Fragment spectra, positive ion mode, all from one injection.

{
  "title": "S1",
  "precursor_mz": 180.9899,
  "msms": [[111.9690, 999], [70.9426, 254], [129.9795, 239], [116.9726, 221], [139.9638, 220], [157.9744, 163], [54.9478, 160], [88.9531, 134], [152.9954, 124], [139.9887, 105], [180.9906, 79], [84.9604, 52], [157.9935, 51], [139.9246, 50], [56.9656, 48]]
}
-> Reads as inorganic or metal-containing ion. RT = 6.1 min

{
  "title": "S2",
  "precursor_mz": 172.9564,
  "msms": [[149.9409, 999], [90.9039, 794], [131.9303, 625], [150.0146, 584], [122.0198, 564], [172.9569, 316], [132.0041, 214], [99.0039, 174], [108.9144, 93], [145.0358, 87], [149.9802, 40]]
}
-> Reads as inorganic or metal-containing ion. RT = 6.0 min

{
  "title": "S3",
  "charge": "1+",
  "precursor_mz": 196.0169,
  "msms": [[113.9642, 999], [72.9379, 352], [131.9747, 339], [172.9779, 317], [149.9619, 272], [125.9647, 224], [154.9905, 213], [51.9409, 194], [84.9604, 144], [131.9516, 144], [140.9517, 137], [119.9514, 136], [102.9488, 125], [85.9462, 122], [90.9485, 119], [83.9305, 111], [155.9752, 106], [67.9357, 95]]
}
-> Reads as inorganic or metal-containing ion. RT = 6.0 min

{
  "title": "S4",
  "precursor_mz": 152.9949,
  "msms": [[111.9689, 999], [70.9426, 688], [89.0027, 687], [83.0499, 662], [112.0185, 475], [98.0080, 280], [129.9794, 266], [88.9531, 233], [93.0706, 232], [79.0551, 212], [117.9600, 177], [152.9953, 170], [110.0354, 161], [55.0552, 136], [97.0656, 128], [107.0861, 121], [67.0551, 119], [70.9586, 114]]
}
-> Reads as inorganic or metal-containing ion. This scan alone may not settle the call. RT = 6.0 min

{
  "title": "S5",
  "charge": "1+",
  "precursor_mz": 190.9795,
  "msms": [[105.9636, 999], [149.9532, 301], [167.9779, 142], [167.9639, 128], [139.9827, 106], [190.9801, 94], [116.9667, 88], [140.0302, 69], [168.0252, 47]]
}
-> Reads as inorganic or metal-containing ion. RT = 6.1 min

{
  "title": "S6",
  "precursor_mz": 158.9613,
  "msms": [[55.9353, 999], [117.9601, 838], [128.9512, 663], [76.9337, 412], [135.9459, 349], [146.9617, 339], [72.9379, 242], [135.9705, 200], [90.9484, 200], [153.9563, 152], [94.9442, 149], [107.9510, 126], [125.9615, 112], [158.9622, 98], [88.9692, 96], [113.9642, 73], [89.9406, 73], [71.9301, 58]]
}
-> Reads as inorganic or metal-containing ion. RT = 6.0 min

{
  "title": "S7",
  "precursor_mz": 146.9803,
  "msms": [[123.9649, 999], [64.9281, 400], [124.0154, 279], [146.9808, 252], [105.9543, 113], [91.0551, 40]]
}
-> Reads as inorganic or metal-containing ion. RT = 6.0 min

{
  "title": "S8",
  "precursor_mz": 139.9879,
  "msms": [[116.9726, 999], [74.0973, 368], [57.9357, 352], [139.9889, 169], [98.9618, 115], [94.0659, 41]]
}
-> Reads as inorganic or metal-containing ion. RT = 6.0 min

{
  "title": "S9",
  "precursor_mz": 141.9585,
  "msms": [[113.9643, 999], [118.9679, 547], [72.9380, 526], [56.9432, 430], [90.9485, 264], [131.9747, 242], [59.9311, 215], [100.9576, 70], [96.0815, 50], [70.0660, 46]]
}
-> Reads as inorganic or metal-containing ion. RT = 6.0 min

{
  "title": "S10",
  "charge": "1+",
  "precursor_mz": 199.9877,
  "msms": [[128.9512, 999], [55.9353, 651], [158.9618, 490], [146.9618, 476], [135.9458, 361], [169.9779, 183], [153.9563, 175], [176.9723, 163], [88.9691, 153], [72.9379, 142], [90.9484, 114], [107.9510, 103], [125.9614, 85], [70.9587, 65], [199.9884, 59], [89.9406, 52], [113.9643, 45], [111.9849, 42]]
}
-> Reads as inorganic or metal-containing ion. RT = 6.0 min

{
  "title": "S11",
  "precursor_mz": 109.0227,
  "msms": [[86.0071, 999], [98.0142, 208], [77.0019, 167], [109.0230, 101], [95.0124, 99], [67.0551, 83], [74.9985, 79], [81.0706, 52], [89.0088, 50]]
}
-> No annotation. RT = 6.0 min

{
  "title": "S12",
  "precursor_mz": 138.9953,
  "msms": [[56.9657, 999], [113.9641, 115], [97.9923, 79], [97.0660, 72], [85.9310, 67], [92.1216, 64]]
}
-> Reads as inorganic or metal-containing ion. RT = 6.1 min

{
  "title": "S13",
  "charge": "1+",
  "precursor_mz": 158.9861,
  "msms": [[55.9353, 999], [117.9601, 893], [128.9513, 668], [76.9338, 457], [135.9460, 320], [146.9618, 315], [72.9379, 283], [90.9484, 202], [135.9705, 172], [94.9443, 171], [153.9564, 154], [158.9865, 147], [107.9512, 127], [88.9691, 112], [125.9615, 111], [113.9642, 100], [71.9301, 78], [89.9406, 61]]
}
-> Reads as inorganic or metal-containing ion. RT = 6.0 min

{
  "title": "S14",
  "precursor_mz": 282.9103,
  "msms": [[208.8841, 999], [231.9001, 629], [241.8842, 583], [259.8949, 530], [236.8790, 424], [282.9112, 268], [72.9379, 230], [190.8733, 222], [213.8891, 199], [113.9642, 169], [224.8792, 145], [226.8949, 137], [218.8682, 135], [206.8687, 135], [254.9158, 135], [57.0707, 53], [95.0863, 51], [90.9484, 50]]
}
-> Reads as inorganic or metal-containing ion. RT = 6.1 min

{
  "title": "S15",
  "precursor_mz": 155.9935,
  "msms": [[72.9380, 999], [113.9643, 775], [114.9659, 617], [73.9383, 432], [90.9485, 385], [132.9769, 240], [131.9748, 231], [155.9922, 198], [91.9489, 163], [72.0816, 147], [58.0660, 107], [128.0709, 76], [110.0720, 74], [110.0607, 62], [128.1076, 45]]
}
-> Reads as inorganic or metal-containing ion. RT = 6.1 min

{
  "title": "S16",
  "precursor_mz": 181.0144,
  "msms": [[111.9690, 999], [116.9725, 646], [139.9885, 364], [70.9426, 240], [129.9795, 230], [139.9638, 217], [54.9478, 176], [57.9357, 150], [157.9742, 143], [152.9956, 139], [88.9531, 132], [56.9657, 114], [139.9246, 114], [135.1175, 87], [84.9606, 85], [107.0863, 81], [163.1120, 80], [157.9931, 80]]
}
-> Reads as inorganic or metal-containing ion. RT = 6.0 min

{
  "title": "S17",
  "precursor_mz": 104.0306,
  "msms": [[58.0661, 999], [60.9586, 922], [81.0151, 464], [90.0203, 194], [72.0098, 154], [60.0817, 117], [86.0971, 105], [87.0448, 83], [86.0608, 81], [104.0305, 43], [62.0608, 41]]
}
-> No confident match or formula. RT = 6.1 min

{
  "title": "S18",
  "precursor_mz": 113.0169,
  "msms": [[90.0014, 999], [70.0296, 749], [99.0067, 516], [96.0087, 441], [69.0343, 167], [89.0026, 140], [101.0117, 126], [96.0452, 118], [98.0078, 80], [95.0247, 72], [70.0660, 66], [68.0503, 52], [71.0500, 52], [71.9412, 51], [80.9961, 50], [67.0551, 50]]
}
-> Unassigned. RT = 6.0 min

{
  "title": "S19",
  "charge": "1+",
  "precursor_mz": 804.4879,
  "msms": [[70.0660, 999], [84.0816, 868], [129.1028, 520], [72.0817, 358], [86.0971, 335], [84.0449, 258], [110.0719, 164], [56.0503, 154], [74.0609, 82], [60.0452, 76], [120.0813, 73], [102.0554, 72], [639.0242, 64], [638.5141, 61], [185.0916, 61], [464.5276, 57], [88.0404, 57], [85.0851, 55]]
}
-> By mass alone: 120.0813 C8H10N+, 110.0719 C5H8N3+, 102.0554 C4H8NO2+, 88.0404 C3H6NO2+, 86.0971 C5H12N+, 84.0816 C5H10N+, 84.0449 C4H6NO+, 74.0609 C3H8NO+, 72.0817 C4H10N+, 70.0660 C4H8N+, 60.0452 C2H6NO+, 56.0503 C3H6N+. Possible markers: 110.0719 (histidine immonium), 86.0971 (leucine or isoleucine immonium), 84.0816 (lysine or pipecolate immonium). RT = 6.1 min

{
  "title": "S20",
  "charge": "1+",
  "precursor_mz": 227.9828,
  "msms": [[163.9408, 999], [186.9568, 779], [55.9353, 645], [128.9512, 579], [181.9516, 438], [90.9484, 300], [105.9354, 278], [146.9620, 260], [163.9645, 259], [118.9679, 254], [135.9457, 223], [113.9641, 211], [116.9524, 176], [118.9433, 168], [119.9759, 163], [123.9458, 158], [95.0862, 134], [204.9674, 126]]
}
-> Reads as inorganic or metal-containing ion. RT = 6.1 min

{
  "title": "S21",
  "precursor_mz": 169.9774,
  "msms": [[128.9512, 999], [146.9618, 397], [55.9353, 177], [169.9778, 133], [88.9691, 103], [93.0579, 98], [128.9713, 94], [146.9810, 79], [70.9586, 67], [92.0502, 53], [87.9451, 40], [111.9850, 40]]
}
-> Reads as inorganic or metal-containing ion. RT = 6.1 min

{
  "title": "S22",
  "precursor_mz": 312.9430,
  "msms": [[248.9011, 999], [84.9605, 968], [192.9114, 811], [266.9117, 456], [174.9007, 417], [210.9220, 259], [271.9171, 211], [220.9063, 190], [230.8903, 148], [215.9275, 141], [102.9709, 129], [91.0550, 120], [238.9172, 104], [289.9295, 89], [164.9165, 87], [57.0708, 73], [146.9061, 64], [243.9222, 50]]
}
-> Reads as inorganic or metal-containing ion. RT = 6.1 min

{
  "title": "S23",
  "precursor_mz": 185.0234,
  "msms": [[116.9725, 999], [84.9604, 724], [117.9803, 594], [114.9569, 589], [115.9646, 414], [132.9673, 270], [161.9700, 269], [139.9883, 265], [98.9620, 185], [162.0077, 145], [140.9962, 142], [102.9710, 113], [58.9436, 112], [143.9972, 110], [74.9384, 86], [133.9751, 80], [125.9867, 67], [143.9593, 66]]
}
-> Reads as inorganic or metal-containing ion. RT = 6.0 min

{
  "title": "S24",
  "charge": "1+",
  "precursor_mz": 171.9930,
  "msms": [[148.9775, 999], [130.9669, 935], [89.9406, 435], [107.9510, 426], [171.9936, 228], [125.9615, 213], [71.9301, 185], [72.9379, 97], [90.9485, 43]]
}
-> Reads as inorganic or metal-containing ion. RT = 6.1 min

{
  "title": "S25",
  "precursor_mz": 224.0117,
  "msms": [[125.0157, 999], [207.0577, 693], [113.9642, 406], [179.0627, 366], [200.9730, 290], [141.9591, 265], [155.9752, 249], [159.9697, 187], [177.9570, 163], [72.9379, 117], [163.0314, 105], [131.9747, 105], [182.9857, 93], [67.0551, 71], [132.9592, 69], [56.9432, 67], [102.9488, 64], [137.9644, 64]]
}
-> Reads as inorganic or metal-containing ion. RT = 6.1 min

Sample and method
Sample origin: Mus musculus
Mass spectrometer: Q Exactive Plus
Sample: material: lung tissue; treatment: uninfected control; extract: methanol-water then dichloromethane-methanol; method: C8 reverse phase, positive polarity, ddMS2, Q Exactive Plus; health: healthy; latitude and longitude as deposited: 35.19 N, 97.44 W
Title: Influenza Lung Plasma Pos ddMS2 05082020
